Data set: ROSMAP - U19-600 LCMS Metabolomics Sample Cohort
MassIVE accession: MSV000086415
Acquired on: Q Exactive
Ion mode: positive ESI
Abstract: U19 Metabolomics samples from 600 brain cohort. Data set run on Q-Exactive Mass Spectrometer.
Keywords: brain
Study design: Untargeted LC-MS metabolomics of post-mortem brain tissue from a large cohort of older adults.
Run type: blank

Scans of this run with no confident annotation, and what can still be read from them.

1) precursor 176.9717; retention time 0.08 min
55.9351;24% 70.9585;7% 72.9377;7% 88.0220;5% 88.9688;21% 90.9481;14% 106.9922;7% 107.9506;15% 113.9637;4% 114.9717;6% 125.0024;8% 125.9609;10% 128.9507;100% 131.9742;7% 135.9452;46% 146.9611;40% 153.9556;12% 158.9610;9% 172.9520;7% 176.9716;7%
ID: Likely inorganic or metal-containing ion.

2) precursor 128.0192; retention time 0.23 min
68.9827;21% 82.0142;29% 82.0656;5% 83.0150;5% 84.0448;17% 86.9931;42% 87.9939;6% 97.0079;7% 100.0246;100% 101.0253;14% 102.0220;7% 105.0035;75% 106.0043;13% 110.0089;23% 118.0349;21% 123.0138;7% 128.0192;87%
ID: Reads as magnesium adduct ion (MgC3H6NO3+).

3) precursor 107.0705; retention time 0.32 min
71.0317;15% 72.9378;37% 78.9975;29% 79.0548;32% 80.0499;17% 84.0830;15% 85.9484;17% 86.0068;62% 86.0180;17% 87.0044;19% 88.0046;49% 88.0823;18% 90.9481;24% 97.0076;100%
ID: The ion is C4H11O3+. A better scan would help confirm this. Much of the strong signal is not assigned to this ion.

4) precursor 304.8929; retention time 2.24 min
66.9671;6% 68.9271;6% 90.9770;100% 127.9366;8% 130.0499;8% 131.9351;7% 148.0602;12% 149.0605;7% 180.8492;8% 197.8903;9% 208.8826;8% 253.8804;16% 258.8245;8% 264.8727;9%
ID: Likely inorganic or metal-containing ion.

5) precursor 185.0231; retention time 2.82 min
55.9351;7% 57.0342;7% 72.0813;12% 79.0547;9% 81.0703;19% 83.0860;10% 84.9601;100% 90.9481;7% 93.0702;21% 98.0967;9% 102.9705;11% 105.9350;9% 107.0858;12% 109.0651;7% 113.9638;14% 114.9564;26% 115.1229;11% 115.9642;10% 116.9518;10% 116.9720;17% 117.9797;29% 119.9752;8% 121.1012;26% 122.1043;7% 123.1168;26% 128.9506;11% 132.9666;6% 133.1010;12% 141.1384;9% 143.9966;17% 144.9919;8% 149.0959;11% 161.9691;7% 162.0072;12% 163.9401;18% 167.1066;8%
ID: Likely inorganic or metal-containing ion. A better scan would help confirm this.

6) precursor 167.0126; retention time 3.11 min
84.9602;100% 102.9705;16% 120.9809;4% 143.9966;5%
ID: Likely inorganic or metal-containing ion.

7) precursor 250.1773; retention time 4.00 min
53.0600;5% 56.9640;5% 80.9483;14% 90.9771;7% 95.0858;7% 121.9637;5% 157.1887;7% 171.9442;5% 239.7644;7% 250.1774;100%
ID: The ion is C13H25NNaO2+. This ion alone may not settle the call.

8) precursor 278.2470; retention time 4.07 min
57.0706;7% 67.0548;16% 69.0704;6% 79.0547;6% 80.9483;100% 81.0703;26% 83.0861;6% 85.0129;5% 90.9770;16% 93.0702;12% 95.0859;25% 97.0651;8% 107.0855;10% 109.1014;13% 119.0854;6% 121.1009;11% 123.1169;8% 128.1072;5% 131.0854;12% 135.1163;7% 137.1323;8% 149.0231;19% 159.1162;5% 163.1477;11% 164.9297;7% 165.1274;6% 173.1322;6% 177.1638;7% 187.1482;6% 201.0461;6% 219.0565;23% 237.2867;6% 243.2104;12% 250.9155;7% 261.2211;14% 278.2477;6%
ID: Best ion formula, uncertain: C18H32NO+. Much of the strong signal is not assigned to this ion.

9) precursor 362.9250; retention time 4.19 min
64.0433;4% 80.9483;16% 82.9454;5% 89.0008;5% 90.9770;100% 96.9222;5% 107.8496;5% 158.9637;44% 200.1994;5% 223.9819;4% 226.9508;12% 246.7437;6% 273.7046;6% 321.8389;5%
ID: Reads as salt cluster ion (C5H5O10Na6+).

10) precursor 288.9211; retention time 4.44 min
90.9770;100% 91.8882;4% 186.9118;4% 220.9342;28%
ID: Likely inorganic or metal-containing ion.

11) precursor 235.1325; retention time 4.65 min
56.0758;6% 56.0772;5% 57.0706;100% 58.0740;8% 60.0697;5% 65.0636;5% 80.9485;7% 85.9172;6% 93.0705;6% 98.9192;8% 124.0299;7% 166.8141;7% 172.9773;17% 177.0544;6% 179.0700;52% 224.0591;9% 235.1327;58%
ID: C14H19O3+; most likely C14H18O3 as [M+H]+. No structure assigned. A better scan would help confirm this.
Peak formulas, by exact mass: m/z 57.0706 C4H9+; m/z 93.0705 C7H9+; m/z 177.0544 C10H9O3+; m/z 179.0700 C10H11O3+; m/z 235.1327 precursor

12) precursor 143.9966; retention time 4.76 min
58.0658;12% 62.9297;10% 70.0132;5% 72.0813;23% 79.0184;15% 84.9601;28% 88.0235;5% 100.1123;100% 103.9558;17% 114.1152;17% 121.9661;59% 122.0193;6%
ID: No annotation.

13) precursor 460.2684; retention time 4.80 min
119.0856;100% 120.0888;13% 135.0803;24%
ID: Unassigned.

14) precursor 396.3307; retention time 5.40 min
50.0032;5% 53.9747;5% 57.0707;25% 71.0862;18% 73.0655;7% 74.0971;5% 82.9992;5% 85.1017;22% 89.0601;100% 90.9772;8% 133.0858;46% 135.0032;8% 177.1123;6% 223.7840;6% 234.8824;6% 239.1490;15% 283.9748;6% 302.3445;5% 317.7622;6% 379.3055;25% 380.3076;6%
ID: Tentatively 2-[2-[2-[2-(2-decoxyethoxy)ethoxy]ethoxy]ethoxy]ethanol, CCCCCCCCCCOCCOCCOCCOCCOCCO or a related isomer (C20H42O6, [M+NH4]+). Likely class: Organooxygen compounds.
Peak formulas, by exact mass: m/z 57.0707 C4H9+; m/z 71.0862 C5H11+; m/z 73.0655 C4H9O+; m/z 85.1017 C6H13+; m/z 89.0601 C4H9O2+; m/z 133.0858 C6H13O3+; m/z 177.1123 C8H17O4+; m/z 239.1490 C10H23O6+; m/z 379.3055 C20H43O6+
Chance of each structure for C20H42O6 [M+NH4]+: 50% 2-[2-[2-[2-(2-decoxyethoxy)ethoxy]ethoxy]ethoxy]ethanol, CCCCCCCCCCOCCOCCOCCOCCOCCO; 6% CCCCC(C)CCCCOCCOCCOCCOCCOCCO; 5% CCCCCCC(C)CCOCCOCCOCCOCCOCCO; 4% CC(C)CCCCCCCOCCOCCOCCOCCOCCO; 4% CCCCCC(C)CCCOCCOCCOCCOCCOCCO; 31% not listed

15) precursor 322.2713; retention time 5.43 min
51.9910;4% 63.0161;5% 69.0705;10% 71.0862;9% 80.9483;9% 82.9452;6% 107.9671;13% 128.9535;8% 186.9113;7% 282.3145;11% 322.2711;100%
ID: The ion is C18H37NNaO2+. This ion alone may not settle the call.
